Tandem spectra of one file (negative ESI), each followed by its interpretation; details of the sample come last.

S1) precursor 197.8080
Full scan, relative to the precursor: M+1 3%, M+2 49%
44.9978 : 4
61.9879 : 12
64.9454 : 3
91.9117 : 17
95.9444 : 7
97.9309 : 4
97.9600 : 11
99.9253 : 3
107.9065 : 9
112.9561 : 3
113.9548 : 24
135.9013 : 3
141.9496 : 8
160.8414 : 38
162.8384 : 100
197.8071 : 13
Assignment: Likely inorganic or metal-containing ion. Eluted at 826 s. CE 35.

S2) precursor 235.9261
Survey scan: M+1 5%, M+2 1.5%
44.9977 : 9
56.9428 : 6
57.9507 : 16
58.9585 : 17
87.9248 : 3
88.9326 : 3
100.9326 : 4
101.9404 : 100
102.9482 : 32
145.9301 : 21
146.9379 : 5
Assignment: Likely inorganic or metal-containing ion. Eluted at 814 s. CE 35.

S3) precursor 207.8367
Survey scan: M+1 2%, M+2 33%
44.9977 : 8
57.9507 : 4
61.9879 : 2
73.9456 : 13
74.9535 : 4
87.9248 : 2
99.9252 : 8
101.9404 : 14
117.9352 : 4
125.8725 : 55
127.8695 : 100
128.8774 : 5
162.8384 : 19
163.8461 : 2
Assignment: Likely inorganic or metal-containing ion. Eluted at 828 s. CE 35.

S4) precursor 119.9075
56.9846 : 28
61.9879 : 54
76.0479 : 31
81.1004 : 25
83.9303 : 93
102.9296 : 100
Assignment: Likely inorganic or metal-containing ion. Eluted at 822 s. CE 35.

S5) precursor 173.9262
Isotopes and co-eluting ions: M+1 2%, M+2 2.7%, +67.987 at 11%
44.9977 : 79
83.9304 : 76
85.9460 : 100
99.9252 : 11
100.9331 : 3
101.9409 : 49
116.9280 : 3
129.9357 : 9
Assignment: Likely inorganic or metal-containing ion. Eluted at 817 s. CE 35.

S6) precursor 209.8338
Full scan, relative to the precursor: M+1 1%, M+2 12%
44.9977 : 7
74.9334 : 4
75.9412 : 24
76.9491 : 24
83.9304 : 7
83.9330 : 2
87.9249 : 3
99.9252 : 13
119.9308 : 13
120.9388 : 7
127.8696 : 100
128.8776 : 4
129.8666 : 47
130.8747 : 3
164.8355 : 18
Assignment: Likely inorganic or metal-containing ion. Eluted at 828 s. CE 35.

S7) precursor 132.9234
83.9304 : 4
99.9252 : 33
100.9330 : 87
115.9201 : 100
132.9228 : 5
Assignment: Likely inorganic or metal-containing ion. Eluted at 825 s. CE 35.

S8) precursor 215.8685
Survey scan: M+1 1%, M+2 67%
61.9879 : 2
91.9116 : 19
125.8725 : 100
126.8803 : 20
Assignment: Likely inorganic or metal-containing ion. Eluted at 815 s. CE 35.

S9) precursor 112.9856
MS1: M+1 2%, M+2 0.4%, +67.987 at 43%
44.9978 : 28
68.9953 : 100 = CF3- loss of CO2
Assignment: [M-H]- of C2HF3O2, probably Trifluoroacetic acid, O=C(O)C(F)(F)F. Eluted at 818 s. CE 35.
Possible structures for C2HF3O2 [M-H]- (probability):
  Trifluoroacetic acid, O=C(O)C(F)(F)F 81%
  none of these 19%

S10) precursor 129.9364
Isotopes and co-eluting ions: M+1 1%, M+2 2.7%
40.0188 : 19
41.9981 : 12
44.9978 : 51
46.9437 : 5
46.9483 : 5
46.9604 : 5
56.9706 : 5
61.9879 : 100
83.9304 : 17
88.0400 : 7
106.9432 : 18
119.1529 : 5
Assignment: Neutral losses: CH2O2 to 83.9304. No formula scored well. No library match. Eluted at 816 s. CE 35.

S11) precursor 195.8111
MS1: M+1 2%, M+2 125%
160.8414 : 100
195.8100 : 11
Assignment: Likely inorganic or metal-containing ion. Eluted at 827 s. CE 35.

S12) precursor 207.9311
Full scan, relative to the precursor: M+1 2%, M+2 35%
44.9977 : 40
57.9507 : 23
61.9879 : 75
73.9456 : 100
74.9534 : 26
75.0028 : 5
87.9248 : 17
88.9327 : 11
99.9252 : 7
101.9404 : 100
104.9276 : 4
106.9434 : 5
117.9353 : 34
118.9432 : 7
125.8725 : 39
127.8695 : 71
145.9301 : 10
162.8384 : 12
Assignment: Likely inorganic or metal-containing ion. Eluted at 815 s. CE 35.

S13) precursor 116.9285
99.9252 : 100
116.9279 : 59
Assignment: Likely inorganic or metal-containing ion. This scan alone may not settle the call. Eluted at 815 s. CE 35.

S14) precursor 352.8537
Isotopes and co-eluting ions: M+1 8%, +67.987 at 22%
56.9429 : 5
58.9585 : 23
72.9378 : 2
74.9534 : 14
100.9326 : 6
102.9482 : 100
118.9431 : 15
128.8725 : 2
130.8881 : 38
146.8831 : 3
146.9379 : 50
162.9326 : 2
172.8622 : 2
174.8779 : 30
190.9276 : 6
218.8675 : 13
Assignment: Likely inorganic or metal-containing ion. Eluted at 815 s. CE 35.

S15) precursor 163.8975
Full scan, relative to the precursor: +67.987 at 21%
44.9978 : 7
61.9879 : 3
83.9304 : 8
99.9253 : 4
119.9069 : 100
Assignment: Likely inorganic or metal-containing ion. Eluted at 819 s. CE 35.

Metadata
Sample origin: Homo sapiens
Instrument: Thermo Orbitrap Fusion Lumos Tribrid
Preparation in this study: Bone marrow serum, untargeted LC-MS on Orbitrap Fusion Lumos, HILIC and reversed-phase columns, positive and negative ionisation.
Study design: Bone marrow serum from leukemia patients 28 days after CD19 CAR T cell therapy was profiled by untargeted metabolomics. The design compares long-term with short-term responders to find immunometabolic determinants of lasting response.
Treatment: CD19 CAR T cell therapy
Clinical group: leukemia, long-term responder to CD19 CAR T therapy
Time: day 28 after CAR T infusion
Material: bone marrow serum
Method: reversed-phase negative
Study: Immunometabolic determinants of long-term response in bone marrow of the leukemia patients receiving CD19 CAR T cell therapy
